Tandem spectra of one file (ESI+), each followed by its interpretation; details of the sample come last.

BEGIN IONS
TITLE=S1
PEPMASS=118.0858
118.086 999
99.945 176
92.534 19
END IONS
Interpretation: Ion formula probably C5H12NO2+. A better scan would help confirm this. RT 62 s.

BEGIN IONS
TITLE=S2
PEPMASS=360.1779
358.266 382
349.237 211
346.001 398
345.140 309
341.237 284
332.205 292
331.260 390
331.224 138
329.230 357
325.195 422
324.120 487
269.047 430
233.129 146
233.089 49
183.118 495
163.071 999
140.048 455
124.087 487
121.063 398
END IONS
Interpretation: Ion formula probably C20H26NO5+. A better scan would help confirm this. Much of the strong signal is not assigned to this ion. RT 88 s.

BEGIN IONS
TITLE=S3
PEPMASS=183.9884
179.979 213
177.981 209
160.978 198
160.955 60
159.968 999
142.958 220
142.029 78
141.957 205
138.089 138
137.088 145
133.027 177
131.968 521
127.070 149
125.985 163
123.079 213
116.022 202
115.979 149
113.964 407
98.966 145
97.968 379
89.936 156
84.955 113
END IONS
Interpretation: Likely inorganic or metal-containing ion. A better scan would help confirm this. Estimated probability 0.78. RT 101 s.

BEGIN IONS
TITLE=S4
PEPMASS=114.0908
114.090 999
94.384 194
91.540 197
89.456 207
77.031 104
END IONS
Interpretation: Ion formula probably C6H12NO+. A better scan would help confirm this. RT 80 s.

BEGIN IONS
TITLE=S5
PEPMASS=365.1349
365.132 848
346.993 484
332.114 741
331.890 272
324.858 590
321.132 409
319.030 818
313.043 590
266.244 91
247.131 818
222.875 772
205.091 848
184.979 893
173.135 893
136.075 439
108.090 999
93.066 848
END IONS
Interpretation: Ion formula probably C20H22NaO5+. Another ion of the same compound would help confirm this. Much of the strong signal is not assigned to this ion. RT 89 s.

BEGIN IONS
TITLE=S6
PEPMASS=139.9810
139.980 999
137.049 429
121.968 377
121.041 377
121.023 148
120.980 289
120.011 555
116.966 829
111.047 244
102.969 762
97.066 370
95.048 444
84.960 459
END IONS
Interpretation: Likely inorganic or metal-containing ion. A better scan would help confirm this. Estimated probability 0.77. RT 108 s.

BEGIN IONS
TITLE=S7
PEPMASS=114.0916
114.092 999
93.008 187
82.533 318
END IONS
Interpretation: Ion formula probably C6H12NO+. A better scan would help confirm this. RT 60 s.

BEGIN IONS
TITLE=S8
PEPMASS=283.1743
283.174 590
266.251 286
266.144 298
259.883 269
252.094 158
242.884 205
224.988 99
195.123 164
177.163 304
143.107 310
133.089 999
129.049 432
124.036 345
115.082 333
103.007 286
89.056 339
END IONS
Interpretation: Ion formula probably C12H27O7+. A better scan would help confirm this. Much of the strong signal is not assigned to this ion. RT 115 s.

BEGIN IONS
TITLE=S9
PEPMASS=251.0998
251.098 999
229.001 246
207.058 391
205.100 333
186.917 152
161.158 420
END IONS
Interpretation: The ion is C10H16N2NaO4+. Another ion of the same compound would help confirm this. RT 75 s.

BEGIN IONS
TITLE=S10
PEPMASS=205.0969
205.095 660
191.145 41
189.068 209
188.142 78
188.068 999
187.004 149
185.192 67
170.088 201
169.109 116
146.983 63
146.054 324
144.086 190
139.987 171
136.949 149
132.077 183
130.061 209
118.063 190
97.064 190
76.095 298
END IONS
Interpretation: Ion formula probably C11H13N2O2+. Much of the strong signal is not assigned to this ion. RT 92 s.

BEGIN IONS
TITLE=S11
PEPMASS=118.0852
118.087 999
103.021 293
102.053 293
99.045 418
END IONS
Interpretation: Ion formula probably C5H12NO2+. A better scan would help confirm this. RT 52 s.

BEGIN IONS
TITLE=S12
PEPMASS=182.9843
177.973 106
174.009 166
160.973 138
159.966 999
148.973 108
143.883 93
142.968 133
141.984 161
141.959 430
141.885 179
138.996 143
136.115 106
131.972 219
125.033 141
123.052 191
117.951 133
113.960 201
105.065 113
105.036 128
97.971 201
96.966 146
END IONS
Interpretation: Likely inorganic or metal-containing ion. A better scan would help confirm this. Estimated probability 0.78. RT 85 s.

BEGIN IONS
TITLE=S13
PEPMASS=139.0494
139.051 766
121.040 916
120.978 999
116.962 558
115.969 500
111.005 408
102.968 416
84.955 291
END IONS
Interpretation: Ion formula probably C6H7N2O2+. A better scan would help confirm this. RT 48 s.

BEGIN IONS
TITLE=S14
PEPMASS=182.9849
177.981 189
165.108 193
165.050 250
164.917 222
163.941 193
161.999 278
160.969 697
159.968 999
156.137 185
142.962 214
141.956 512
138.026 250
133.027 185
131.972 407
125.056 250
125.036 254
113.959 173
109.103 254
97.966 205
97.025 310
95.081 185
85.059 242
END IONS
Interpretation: Likely inorganic or metal-containing ion. A better scan would help confirm this. Estimated probability 0.78. RT 51 s.

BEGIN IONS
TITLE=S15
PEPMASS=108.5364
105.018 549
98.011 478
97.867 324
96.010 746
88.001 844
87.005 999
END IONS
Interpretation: Likely inorganic or metal-containing ion. A better scan would help confirm this. Estimated probability 0.66. RT 95 s.

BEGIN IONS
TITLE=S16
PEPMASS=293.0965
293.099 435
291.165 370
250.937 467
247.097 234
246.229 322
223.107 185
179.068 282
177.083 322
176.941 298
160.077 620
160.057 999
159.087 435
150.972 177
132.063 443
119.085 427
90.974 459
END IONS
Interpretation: Ion formula probably C10H17N2O8+. RT 53 s.

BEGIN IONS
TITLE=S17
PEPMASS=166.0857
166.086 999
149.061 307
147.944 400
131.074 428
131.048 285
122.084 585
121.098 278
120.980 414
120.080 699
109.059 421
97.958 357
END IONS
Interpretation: C9H12NO2+; most likely C9H11NO2 as [M+H]+. No structure assigned. RT 47 s.

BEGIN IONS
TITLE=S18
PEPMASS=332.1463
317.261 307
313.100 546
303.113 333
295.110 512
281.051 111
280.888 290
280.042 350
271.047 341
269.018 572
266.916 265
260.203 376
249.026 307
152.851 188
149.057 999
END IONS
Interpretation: Ion formula probably C18H22NO5+. A better scan would help confirm this. Much of the strong signal is not assigned to this ion. RT 72 s.

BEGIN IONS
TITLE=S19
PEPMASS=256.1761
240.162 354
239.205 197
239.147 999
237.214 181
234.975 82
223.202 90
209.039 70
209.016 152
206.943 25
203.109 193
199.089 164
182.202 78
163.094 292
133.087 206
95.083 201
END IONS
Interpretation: Ion formula probably C10H26NO6+. A better scan would help confirm this. Much of the strong signal is not assigned to this ion. RT 60 s.

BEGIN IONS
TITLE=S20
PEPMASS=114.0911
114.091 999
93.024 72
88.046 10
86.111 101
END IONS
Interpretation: Ion formula probably C6H12NO+. RT 82 s.

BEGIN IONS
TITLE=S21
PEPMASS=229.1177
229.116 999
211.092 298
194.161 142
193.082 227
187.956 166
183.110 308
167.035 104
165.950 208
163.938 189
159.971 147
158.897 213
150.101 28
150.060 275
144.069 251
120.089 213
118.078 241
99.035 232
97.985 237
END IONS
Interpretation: The ion is C10H17N2O4+. A better scan would help confirm this. Much of the strong signal is not assigned to this ion. RT 68 s.

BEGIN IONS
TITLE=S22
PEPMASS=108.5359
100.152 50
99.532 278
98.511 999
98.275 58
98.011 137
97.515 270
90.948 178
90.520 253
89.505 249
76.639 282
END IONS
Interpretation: Likely inorganic or metal-containing ion. A better scan would help confirm this. Estimated probability 0.68. RT 99 s.

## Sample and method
Organism or sample type: Homo sapiens
MS platform: maXis
Study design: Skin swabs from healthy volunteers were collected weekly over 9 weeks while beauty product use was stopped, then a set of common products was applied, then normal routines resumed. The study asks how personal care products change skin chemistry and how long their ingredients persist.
Method: C18 positive ESI, maXis Q-TOF
Time: week 9
Clinical group: healthy
Material: skin swab, Arm
Treatment: personal products resumed
Title: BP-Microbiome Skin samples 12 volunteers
